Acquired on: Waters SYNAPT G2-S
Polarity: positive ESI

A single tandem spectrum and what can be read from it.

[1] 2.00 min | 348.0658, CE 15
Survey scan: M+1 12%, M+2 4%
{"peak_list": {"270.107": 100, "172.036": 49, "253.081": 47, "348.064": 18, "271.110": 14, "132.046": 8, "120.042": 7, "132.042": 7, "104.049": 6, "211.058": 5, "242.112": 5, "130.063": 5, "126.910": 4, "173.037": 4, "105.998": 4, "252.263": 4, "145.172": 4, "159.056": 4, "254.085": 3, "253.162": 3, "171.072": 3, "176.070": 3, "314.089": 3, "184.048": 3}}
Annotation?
Tentative composition C14H15NNaO8+. This scan alone may not settle the call.
